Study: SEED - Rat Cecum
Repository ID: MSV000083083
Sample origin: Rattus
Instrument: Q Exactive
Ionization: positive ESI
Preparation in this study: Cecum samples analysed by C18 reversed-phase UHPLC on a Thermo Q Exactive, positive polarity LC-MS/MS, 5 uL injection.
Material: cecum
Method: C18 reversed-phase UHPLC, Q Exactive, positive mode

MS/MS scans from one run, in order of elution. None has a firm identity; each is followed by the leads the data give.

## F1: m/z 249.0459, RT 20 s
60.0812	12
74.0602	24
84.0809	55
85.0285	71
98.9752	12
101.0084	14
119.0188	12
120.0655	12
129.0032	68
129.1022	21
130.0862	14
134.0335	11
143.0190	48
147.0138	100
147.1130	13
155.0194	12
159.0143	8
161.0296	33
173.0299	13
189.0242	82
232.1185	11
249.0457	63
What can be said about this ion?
Precursor loses C2H4O2 to 189.0242. Formula candidates: C9H14ClN2O2S+ (55% of fragment height); C8H14N2O3PS+ (62% of fragment height).

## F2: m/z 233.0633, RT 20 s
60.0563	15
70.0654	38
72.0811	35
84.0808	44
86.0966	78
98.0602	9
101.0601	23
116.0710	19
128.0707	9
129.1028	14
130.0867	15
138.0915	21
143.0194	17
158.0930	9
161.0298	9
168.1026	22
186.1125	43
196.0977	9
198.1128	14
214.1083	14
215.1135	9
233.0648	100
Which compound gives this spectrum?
By mass alone: 128.0707 C6H10NO2+, 101.0601 C5H9O2+, 98.0602 C5H8NO+, 70.0654 C4H8N+.

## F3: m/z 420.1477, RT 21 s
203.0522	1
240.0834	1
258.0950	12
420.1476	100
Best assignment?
Likely formula C15H27NO11 ([M+Na]+, ion C15H27NNaO11+).
Assigned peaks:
  m/z 203.0522 C6H12NaO6+
  m/z 240.0834 C9H15NNaO5+
  m/z 258.0950 C9H17NNaO6+
  m/z 420.1476 C15H27NNaO11+ precursor
Structure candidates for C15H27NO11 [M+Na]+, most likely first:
  COC1OC(CO)C(O)C(OC2OC(CO)C(O)C(O)C2O)C1NC(C)=O, p=0.06
  beta-Galp-(1->4)-GlcpNAc-OMe, COC1OC(CO)C(OC2OC(CO)C(O)C(O)C2O)C(O)C1NC(C)=O, p=0.05
  none of these, p=0.89

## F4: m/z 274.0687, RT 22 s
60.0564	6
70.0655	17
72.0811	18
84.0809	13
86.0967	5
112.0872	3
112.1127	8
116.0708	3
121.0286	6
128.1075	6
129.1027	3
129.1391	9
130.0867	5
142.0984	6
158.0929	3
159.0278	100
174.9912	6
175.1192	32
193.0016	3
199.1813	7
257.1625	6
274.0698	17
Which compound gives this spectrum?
Ion formula probably C9H17KNO6+. Another ion of the same compound would help confirm this.
Assigned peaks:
  m/z 70.0655 C4H8N+
  m/z 72.0811 C4H10N+
  m/z 84.0809 C5H10N+
  m/z 86.0967 C5H12N+
  m/z 112.1127 C7H14N+
  m/z 121.0286 C7H5O2+
  m/z 128.1075 C7H14NO+
  m/z 130.0867 C6H12NO2+
  m/z 159.0278 C6H7O5+
  m/z 274.0698 C9H17KNO6+ precursor

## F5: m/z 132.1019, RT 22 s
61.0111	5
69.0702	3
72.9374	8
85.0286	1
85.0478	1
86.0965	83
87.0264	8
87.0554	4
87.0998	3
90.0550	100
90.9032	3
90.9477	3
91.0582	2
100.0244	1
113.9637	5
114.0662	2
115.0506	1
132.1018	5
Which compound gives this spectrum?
Likely formula C6H13NO2 ([M+H]+, ion C6H14NO2+). Class: Carboxylic acids and derivatives. A better scan would help confirm this.
Assigned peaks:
  m/z 86.0965 C5H12N+ (loss of CH2O2)
  m/z 90.0550 C3H8NO2+ (loss of C3H6)
  m/z 132.1018 C6H14NO2+ precursor
Structure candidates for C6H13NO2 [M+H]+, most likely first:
  2-(propan-2-ylamino)propanoic acid, CC(C)NC(C)C(=O)O, p=0.23
  Leucine, CC(C)CC(N)C(=O)O, p=0.07
  none of these, p=0.70

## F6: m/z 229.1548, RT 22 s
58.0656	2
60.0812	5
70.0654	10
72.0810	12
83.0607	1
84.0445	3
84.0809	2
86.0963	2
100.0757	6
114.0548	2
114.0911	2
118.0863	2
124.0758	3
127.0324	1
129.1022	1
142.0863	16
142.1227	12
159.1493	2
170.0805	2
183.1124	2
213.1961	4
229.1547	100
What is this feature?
Tentatively Tmap, CC(C(=O)N1CCCC1C(=O)[O-])[N+](C)(C)C (C11H21N2O3, [M]+).
Assigned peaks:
  m/z 58.0656 C3H8N+
  m/z 60.0812 C3H10N+
  m/z 70.0654 C4H8N+
  m/z 72.0810 C4H10N+
  m/z 83.0607 C4H7N2+
  m/z 84.0445 C4H6NO+
  m/z 84.0809 C5H10N+
  m/z 86.0963 C5H12N+
  m/z 100.0757 C5H10NO+
  m/z 114.0548 C5H8NO2+
  m/z 114.0911 C6H12NO+
  m/z 118.0863 C5H12NO2+
  m/z 124.0758 C7H10NO+
  m/z 129.1022 C6H13N2O+
  m/z 142.0863 C7H12NO2+ (loss of C4H9NO)
  m/z 142.1227 C8H16NO+ (loss of C3H5NO2)
  m/z 159.1493 C8H19N2O+ (loss of C3H2O2)
  m/z 170.0805 C8H12NO3+ (loss of C3H9N)
  m/z 183.1124 C9H15N2O2+ (loss of C2H6O)
  m/z 229.1547 C11H21N2O3+ precursor
Structure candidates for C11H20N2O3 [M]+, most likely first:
  Tmap, CC(C(=O)N1CCCC1C(=O)[O-])[N+](C)(C)C, p=0.68
  none of these, p=0.32

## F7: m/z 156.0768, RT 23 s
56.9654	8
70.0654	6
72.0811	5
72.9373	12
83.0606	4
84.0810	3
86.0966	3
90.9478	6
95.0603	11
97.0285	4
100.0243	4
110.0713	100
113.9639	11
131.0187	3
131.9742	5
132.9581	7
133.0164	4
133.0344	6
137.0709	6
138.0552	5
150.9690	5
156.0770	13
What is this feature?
[M+H]+ of C6H9N3O2, probably histidine, NC(Cc1c[nH]cn1)C(=O)O.
Assigned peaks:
  m/z 70.0654 C4H8N+ (loss of C2H2N2O2)
  m/z 72.0811 C4H10N+ (loss of C2N2O2)
  m/z 83.0606 C4H7N2+ (loss of C2H3NO2)
  m/z 95.0603 C5H7N2+ (loss of CH3NO2)
  m/z 97.0285 C5H5O2+ (loss of CH5N3)
  m/z 110.0713 C5H8N3+ histidine immonium
  m/z 156.0770 C6H10N3O2+ precursor
Structure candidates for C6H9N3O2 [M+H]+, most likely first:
  histidine, NC(Cc1c[nH]cn1)C(=O)O, p=0.86
  none of these, p=0.14

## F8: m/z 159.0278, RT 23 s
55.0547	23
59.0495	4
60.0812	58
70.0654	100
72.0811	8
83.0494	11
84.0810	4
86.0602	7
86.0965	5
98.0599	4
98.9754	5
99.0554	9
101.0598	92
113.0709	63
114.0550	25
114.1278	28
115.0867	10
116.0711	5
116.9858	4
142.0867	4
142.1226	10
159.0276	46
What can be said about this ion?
By mass alone: 83.0494 C5H7O+, 55.0547 C4H7+.

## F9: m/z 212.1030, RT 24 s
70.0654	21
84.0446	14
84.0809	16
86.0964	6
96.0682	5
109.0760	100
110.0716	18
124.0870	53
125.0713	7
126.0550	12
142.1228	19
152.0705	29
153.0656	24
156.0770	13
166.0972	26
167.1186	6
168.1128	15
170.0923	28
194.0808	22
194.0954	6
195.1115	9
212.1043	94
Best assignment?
Tentatively N-Acetyl-3-methylhistidine, CC(=O)NC(Cc1cncn1C)C(=O)O (C9H13N3O3, [M+H]+).
Assigned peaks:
  m/z 70.0654 C4H8N+
  m/z 84.0446 C4H6NO+
  m/z 84.0809 C5H10N+
  m/z 86.0964 C5H12N+
  m/z 109.0760 C6H9N2+
  m/z 110.0716 C5H8N3+
  m/z 124.0870 C6H10N3+ (loss of C3H4O3)
  m/z 125.0713 C6H9N2O+ (loss of C3H5NO2)
  m/z 126.0550 C6H8NO2+ (loss of C3H6N2O)
  m/z 152.0705 C8H10NO2+ (loss of CH4N2O)
  m/z 153.0656 C7H9N2O2+ (loss of C2H5NO)
  m/z 156.0770 C6H10N3O2+ (loss of C3H4O)
  m/z 166.0972 C8H12N3O+ (loss of CH2O2)
  m/z 168.1128 C8H14N3O+ (loss of CO2)
  m/z 170.0923 C7H12N3O2+ (loss of C2H2O)
  m/z 212.1043 C9H14N3O3+ precursor
Structure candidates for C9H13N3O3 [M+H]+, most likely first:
  N-Acetyl-3-methylhistidine, CC(=O)NC(Cc1cncn1C)C(=O)O, p=0.67
  none of these, p=0.33

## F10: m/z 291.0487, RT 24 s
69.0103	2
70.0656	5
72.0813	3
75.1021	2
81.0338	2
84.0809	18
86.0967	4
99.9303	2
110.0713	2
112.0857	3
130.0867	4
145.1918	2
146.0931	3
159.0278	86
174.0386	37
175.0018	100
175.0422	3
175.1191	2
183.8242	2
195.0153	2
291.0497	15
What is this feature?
By mass alone: 84.0809 C5H10N+, 70.0656 C4H8N+. Formula candidates: C8H12N4O6P+ (81% of fragment height).

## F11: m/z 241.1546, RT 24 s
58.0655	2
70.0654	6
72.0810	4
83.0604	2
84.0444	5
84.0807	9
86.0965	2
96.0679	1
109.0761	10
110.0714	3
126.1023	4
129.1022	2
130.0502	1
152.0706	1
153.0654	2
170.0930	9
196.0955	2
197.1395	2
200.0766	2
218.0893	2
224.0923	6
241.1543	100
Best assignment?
Ion formula probably C12H21N2O3+. A better scan would help confirm this.
Assigned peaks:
  m/z 58.0655 C3H8N+
  m/z 70.0654 C4H8N+
  m/z 72.0810 C4H10N+
  m/z 83.0604 C4H7N2+
  m/z 84.0444 C4H6NO+
  m/z 84.0807 C5H10N+
  m/z 86.0965 C5H12N+
  m/z 109.0761 C6H9N2+
  m/z 129.1022 C6H13N2O+
  m/z 130.0502 C5H8NO3+
  m/z 152.0706 C8H10NO2+ (loss of C4H11NO)
  m/z 153.0654 C7H9N2O2+ (loss of C5H12O)
  m/z 241.1543 C12H21N2O3+ precursor

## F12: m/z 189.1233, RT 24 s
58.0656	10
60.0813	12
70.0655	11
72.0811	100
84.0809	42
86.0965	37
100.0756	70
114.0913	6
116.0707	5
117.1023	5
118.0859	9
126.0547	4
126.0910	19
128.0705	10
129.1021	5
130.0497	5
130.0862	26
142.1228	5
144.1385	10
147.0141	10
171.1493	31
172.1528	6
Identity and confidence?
Likely formula C8H16N2O3 ([M+H]+, ion C8H17N2O3+).
Assigned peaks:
  m/z 58.0656 C3H8N+
  m/z 60.0813 C3H10N+
  m/z 70.0655 C4H8N+
  m/z 72.0811 C4H10N+
  m/z 84.0809 C5H10N+
  m/z 86.0965 C5H12N+
  m/z 100.0756 C5H10NO+ (loss of C3H7NO2)
  m/z 114.0913 C6H12NO+ (loss of C2H5NO2)
  m/z 116.0707 C5H10NO2+ (loss of C3H7NO)
  m/z 117.1023 C5H13N2O+ (loss of C3H4O2)
  m/z 118.0859 C5H12NO2+ (loss of C3H5NO)
  m/z 126.0547 C6H8NO2+ (loss of C2H9NO)
  m/z 126.0910 C7H12NO+ (loss of CH5NO2)
  m/z 128.0705 C6H10NO2+ (loss of C2H7NO)
  m/z 129.1021 C6H13N2O+ (loss of C2H4O2)
  m/z 130.0497 C5H8NO3+ (loss of C3H9N)
  m/z 130.0862 C6H12NO2+ (loss of C2H5NO)
Structure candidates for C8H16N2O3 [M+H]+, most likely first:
  N-alpha-acetyllysine, CC(=O)NC(CCCCN)C(=O)O, p=0.06
  2-(5-aminopentanoylamino)propanoic acid, CC(NC(=O)CCCCN)C(=O)O, p=0.06
  Ala-Val, CC(N)C(=O)NC(C(=O)O)C(C)C, p=0.05
  2-(3-aminopropanoylamino)-3-methylbutanoic acid, CC(C)C(NC(=O)CCN)C(=O)O, p=0.03
  none of these, p=0.80

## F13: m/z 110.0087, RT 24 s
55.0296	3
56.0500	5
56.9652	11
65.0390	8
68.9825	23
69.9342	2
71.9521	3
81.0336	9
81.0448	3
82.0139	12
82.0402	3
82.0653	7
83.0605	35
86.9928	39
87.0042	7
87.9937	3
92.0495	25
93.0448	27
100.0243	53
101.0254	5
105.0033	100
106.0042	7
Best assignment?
Likely magnesium adduct ion: MgC3H4NO2+.

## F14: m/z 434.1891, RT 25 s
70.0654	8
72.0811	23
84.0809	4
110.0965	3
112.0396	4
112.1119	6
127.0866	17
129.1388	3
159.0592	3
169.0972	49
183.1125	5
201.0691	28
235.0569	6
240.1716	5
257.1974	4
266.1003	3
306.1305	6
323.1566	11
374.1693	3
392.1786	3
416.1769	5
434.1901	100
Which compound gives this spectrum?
Likely formula C17H31N5O4S2 ([M+H]+, ion C17H32N5O4S2+).
Assigned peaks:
  m/z 70.0654 C4H8N+
  m/z 72.0811 C4H10N+
  m/z 84.0809 C5H10N+
  m/z 110.0965 C7H12N+
  m/z 112.0396 C5H6NO2+
  m/z 112.1119 C7H14N+
  m/z 127.0866 C6H11N2O+
  m/z 129.1388 C7H17N2+
  m/z 159.0592 C6H11N2OS+
  m/z 169.0972 C8H13N2O2+
  m/z 183.1125 C9H15N2O2+
  m/z 257.1974 C12H25N4O2+
  m/z 306.1305 C12H24N3O2S2+
  m/z 323.1566 C12H27N4O2S2+
  m/z 392.1786 C15H30N5O3S2+ (loss of C2H2O)
  m/z 416.1769 C17H30N5O3S2+ (loss of H2O)
  m/z 434.1901 C17H32N5O4S2+ precursor

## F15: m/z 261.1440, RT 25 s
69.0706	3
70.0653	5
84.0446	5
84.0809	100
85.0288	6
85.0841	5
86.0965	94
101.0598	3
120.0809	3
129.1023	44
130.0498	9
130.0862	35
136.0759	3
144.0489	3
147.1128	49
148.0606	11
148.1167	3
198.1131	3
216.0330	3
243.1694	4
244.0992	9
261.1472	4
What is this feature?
Tentatively 6-amino-2-(4-carboxybutanoylamino)hexanoic acid, NCCCCC(NC(=O)CCCC(=O)O)C(=O)O (C11H20N2O5, [M+H]+).
Assigned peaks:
  m/z 70.0653 C4H8N+
  m/z 84.0446 C4H6NO+
  m/z 84.0809 C5H10N+
  m/z 85.0288 C4H5O2+
  m/z 86.0965 C5H12N+
  m/z 129.1023 C6H13N2O+
  m/z 130.0498 C5H8NO3+
  m/z 130.0862 C6H12NO2+
  m/z 147.1128 C6H15N2O2+
  m/z 148.0606 C5H10NO4+
  m/z 261.1472 C11H21N2O5+ precursor
Structure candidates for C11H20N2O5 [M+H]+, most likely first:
  6-amino-2-(4-carboxybutanoylamino)hexanoic acid, NCCCCC(NC(=O)CCCC(=O)O)C(=O)O, p=0.51
  2-amino-6-(4-carboxybutanoylamino)hexanoic acid, NC(CCCCNC(=O)CCCC(=O)O)C(=O)O, p=0.04
  none of these, p=0.45
